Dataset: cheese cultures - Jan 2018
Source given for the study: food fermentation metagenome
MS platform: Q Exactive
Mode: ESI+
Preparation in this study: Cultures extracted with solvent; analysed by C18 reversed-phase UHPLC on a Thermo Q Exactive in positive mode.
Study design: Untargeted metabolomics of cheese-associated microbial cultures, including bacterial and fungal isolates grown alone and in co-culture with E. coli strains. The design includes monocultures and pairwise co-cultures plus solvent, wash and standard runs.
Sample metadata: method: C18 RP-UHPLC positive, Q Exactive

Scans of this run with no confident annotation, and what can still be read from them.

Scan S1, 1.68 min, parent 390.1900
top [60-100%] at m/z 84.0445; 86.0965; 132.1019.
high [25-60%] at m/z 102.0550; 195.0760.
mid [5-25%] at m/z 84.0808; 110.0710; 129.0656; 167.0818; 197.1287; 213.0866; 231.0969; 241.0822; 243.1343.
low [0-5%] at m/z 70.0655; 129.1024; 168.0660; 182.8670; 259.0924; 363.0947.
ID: Fragments with one fitting formula: 167.0818 C8H11N2O2+, 132.1019 C6H14NO2+, 129.0656 C5H9N2O2+, 110.0710 C5H8N3+, 102.0550 C4H8NO2+, 86.0965 C5H12N+, 84.0808 C5H10N+, 84.0445 C4H6NO+.

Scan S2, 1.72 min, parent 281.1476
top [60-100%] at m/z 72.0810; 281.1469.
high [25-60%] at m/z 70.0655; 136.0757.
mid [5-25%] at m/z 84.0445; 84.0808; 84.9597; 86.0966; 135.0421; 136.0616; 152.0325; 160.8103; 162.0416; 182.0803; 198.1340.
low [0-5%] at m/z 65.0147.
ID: Fragments with one fitting formula: 136.0616 C5H6N5+, 86.0966 C5H12N+, 84.0808 C5H10N+, 84.0445 C4H6NO+, 72.0810 C4H10N+, 70.0655 C4H8N+.

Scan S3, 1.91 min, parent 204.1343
top [60-100%] at m/z 84.0808 [C5H10N+]; 129.1024 [C6H13N2O+ loss of C2H5NO2].
high [25-60%] at m/z 130.0862 [C6H12NO2+ loss of C2H6N2O]; 147.1129 [C6H15N2O2+ loss of C2H3NO].
mid [5-25%] at m/z 84.0436 [C4H6NO+]; 84.9600; 139.9824; 146.0597; 169.0971 [C8H13N2O2+ loss of H2O + NH3]; 186.1238 [C8H16N3O2+ loss of H2O]; 187.1069 [C8H15N2O3+ loss of NH3]; 188.0704; 204.1348 [C8H18N3O3+ precursor].
low [0-5%] at m/z 56.0509.
ID: [M+H]+ of C8H17N3O3; a weak lead is GK dipeptide, NCCCCC(NC(=O)CN)C(=O)O or something close to it. Likely class: Carboxylic acids and derivatives.
Chance of each structure for C8H17N3O3 [M+H]+: 50% GK dipeptide, NCCCCC(NC(=O)CN)C(=O)O; 10% lysylglycine, NCCCCC(N)C(=O)NCC(=O)O; 40% none of these

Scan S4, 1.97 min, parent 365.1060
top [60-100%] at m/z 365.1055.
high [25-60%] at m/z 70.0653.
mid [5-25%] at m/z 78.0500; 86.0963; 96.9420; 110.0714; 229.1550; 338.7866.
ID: Fragments with one fitting formula: 110.0714 C5H8N3+, 86.0963 C5H12N+, 70.0653 C4H8N+.

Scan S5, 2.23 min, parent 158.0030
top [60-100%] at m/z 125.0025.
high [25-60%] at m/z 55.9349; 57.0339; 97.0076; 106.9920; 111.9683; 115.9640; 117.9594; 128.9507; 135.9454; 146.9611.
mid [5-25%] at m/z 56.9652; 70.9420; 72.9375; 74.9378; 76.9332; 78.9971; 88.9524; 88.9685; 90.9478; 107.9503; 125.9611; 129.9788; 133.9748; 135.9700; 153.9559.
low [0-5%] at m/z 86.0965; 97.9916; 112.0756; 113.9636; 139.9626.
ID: Reads as inorganic or metal-containing ion. A better scan would help confirm this.

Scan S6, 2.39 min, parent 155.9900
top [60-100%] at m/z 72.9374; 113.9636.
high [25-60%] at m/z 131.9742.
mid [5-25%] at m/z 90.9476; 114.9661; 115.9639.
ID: Reads as inorganic or metal-containing ion.

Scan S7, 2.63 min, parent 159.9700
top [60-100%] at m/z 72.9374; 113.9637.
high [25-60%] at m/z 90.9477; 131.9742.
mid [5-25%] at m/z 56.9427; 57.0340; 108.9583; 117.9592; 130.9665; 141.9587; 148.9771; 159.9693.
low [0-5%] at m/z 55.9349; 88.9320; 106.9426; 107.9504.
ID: Reads as inorganic or metal-containing ion.

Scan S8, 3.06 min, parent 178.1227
top [60-100%] at m/z 178.1225 [C11H16NO+ precursor].
high [25-60%] at m/z 119.0492 [C8H7O+ loss of C3H9N].
mid [5-25%] at m/z 58.0656 [C3H8N+]; 88.0215; 91.0543 [C7H7+ loss of C4H9NO]; 113.9635; 131.9740; 155.9746.
low [0-5%] at m/z 72.9374; 102.9483; 133.9895; 149.9845; 159.9692; 160.0759; 172.9527.
ID: Ion formula C11H16NO+; adduct and structure open. A better scan would help confirm this.
Chance of each structure for C11H16NO [M]+: 30% (2-formylphenyl)methyl-trimethylazanium, C[N+](C)(C)Cc1ccccc1C=O; 25% (3-formylphenyl)methyl-trimethylazanium, C[N+](C)(C)Cc1cccc(C=O)c1; 9% trimethyl(phenacyl)azanium, C[N+](C)(C)CC(=O)c1ccccc1; 7% (4-formylphenyl)methyl-trimethylazanium, C[N+](C)(C)Cc1ccc(C=O)cc1; 29% none of these

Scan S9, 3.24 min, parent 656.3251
top [60-100%] at m/z 70.0654 [C4H8N+]; 157.0972 [C7H13N2O2+].
high [25-60%] at m/z 185.0921 [C8H13N2O3+]; 227.1023 [C10H15N2O4+].
mid [5-25%] at m/z 60.0448 [C2H6NO+]; 86.0963 [C5H12N+]; 133.0607 [C4H9N2O3+]; 199.1072 [C9H15N2O3+]; 411.1865.
low [0-5%] at m/z 264.1341 [C13H18N3O3+].
ID: [M+H]+ of C28H45N7O11; a weak lead is CCC(C)C(NC(=O)C(CCC(=O)O)NC(=O)C1CCCN1C(=O)C1CCCN1C(=O)C(N)CO)C(=O)NC(CC(N)=O)C(=O)O or something close to it. Likely class: Polypeptides.
Chance of each structure for C28H45N7O11 [M+H]+: 18% CCC(C)C(NC(=O)C(CCC(=O)O)NC(=O)C1CCCN1C(=O)C1CCCN1C(=O)C(N)CO)C(=O)NC(CC(N)=O)C(=O)O; 3% CC(C)CC(NC(=O)C(CCC(=O)O)NC(=O)C1CCCN1C(=O)C1CCCN1C(=O)C(N)CO)C(=O)NC(CC(N)=O)C(=O)O (in silico); 79% none of these

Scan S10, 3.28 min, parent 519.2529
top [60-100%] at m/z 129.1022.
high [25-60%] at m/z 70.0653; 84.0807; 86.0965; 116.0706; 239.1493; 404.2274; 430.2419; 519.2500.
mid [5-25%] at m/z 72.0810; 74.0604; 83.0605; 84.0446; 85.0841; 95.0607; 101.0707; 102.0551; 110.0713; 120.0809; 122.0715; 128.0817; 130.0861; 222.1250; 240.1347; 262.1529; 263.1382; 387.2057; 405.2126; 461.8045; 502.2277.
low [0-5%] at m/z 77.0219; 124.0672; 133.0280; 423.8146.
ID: Mass differences fit NH3 to 502.2277. Fragments with one fitting formula: 130.0861 C6H12NO2+, 129.1022 C6H13N2O+, 128.0817 C5H10N3O+, 122.0715 C6H8N3+, 120.0809 C8H10N+, 116.0706 C5H10NO2+, 110.0713 C5H8N3+, 102.0551 C4H8NO2+, 101.0707 C4H9N2O+, 95.0607 C5H7N2+, 86.0965 C5H12N+, 84.0807 C5H10N+, 84.0446 C4H6NO+, 83.0605 C4H7N2+, 74.0604 C3H8NO+, 72.0810 C4H10N+, 70.0653 C4H8N+. Candidate ion formulas, none certain: C27H39N2O6S+ (95% of fragment height).

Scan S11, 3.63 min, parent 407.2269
top [60-100%] at m/z 308.1575 [C13H23N3NaO4+ loss of C5H9NO]; 407.2263 [C18H32N4NaO5+ precursor].
high [25-60%] at m/z 84.0445 [C4H6NO+]; 84.0809 [C5H10N+]; 86.0965 [C5H12N+]; 120.0807 [C8H10N+]; 129.1022 [C6H13N2O+]; 195.0740 [C7H12N2NaO3+].
mid [5-25%] at m/z 56.0499 [C3H6N+]; 70.0654 [C4H8N+]; 72.0810 [C4H10N+]; 74.0603 [C3H8NO+]; 102.0549 [C4H8NO2+]; 110.0713 [C5H8N3+]; 262.1521 [C12H21N3NaO2+]; 309.1606.
low [0-5%] at m/z 101.0710 [C4H9N2O+]; 121.0841; 290.1473 [C13H21N3NaO3+].
ID: Ion C18H32N4NaO5+, likely [M+Na]+ of C18H32N4O5; structure open. This ion alone may not settle the call.

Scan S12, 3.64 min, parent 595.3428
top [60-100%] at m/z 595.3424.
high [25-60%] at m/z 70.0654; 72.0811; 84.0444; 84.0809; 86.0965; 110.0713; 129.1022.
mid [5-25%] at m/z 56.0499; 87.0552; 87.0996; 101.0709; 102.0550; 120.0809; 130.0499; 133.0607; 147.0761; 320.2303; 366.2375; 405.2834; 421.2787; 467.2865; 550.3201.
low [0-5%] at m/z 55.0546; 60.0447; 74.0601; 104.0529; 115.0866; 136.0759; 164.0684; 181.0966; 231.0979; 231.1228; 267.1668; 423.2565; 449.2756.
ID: Mass differences fit CH3NO to 550.3201. Fragments with one fitting formula: 147.0761 C5H11N2O3+, 136.0759 C8H10NO+, 130.0499 C5H8NO3+, 129.1022 C6H13N2O+, 120.0809 C8H10N+, 115.0866 C5H11N2O+, 110.0713 C5H8N3+, 102.0550 C4H8NO2+, 101.0709 C4H9N2O+, 87.0552 C3H7N2O+, 86.0965 C5H12N+, 84.0809 C5H10N+, 84.0444 C4H6NO+, 74.0601 C3H8NO+, 72.0811 C4H10N+, 70.0654 C4H8N+, 60.0447 C2H6NO+, 56.0499 C3H6N+.

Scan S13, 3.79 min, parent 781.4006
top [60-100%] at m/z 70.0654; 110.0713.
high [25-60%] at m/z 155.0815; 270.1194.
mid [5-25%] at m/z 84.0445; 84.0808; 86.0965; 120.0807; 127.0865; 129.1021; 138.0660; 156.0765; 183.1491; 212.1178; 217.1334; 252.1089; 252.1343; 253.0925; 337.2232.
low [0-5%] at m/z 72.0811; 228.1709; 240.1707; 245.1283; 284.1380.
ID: Fragments with one fitting formula: 156.0765 C6H10N3O2+, 155.0815 C7H11N2O2+, 138.0660 C6H8N3O+, 129.1021 C6H13N2O+, 127.0865 C6H11N2O+, 120.0807 C8H10N+, 110.0713 C5H8N3+, 86.0965 C5H12N+, 84.0808 C5H10N+, 84.0445 C4H6NO+, 70.0654 C4H8N+.

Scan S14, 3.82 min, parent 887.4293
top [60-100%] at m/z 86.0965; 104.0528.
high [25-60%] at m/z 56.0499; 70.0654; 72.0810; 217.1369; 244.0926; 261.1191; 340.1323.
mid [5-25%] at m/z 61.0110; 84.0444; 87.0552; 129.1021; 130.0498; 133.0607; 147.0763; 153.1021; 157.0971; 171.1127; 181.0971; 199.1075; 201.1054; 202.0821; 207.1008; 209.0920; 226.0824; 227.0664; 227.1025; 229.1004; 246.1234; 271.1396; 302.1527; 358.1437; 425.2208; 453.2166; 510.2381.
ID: Fragments with one fitting formula: 171.1127 C8H15N2O2+, 157.0971 C7H13N2O2+, 153.1021 C8H13N2O+, 147.0763 C5H11N2O3+, 130.0498 C5H8NO3+, 129.1021 C6H13N2O+, 87.0552 C3H7N2O+, 86.0965 C5H12N+, 84.0444 C4H6NO+, 72.0810 C4H10N+, 70.0654 C4H8N+, 56.0499 C3H6N+.

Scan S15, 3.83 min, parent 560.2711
top [60-100%] at m/z 70.0654 [C4H8N+]; 245.1126 [C10H17N2O5+].
high [25-60%] at m/z 120.0807 [C8H10N+]; 141.1021 [C7H13N2O+]; 169.0971 [C8H13N2O2+].
mid [5-25%] at m/z 72.0810 [C4H10N+]; 84.0445 [C4H6NO+]; 84.0809 [C5H10N+]; 86.0965 [C5H12N+]; 110.0712 [C5H8N3+]; 129.1022 [C6H13N2O+]; 217.1336 [C13H17N2O+]; 316.1652 [C17H22N3O3+]; 392.1816 [C19H26N3O6+].
low [0-5%] at m/z 101.0710 [C4H9N2O+]; 246.1163; 560.2690 [C27H38N5O8+ precursor].
ID: Likely CC(N)C(=O)N1CCCC1C(=O)NC(Cc1ccccc1)C(=O)N1CCCC1C(=O)NC(CCC(=O)O)C(=O)O or a close isomer (C27H37N5O8, [M+H]+). Likely class: Polypeptides.
Chance of each structure for C27H37N5O8 [M+H]+: 77% CC(N)C(=O)N1CCCC1C(=O)NC(Cc1ccccc1)C(=O)N1CCCC1C(=O)NC(CCC(=O)O)C(=O)O; 23% none of these

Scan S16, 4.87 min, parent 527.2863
top [60-100%] at m/z 72.0810 [C4H10N+]; 120.0807 [C8H10N+]; 219.1492 [C13H19N2O+].
high [25-60%] at m/z 247.1439 [C14H19N2O2+]; 281.1492 [C14H21N2O4+].
mid [5-25%] at m/z 55.0547 [C4H7+]; 70.0654 [C4H8N+]; 84.0445 [C4H6NO+]; 86.0965 [C5H12N+]; 136.0757 [C8H10NO+]; 171.1488 [C9H19N2O+]; 182.0810 [C9H12NO3+]; 235.1435 [C13H19N2O2+]; 265.1545 [C14H21N2O3+]; 346.2126 [C19H28N3O3+].
low [0-5%] at m/z 84.0809 [C5H10N+]; 102.0551 [C4H8NO2+]; 199.1438 [C10H19N2O2+]; 220.1522.
ID: [M+H]+ of C28H38N4O6; a weak lead is Val-Phe-Val-Tyr, CC(C)C(N)C(=O)NC(Cc1ccccc1)C(=O)NC(C(=O)NC(Cc1ccc(O)cc1)C(=O)O)C(C)C or something close to it.
Chance of each structure for C28H38N4O6 [M+H]+: 30% Bilaid B, CC(C)C(NC(=O)C(N)Cc1ccccc1)C(=O)NC(C(=O)NC(Cc1ccc(O)cc1)C(=O)O)C(C)C; 10% Val-Phe-Val-Tyr, CC(C)C(N)C(=O)NC(Cc1ccccc1)C(=O)NC(C(=O)NC(Cc1ccc(O)cc1)C(=O)O)C(C)C; 60% none of these
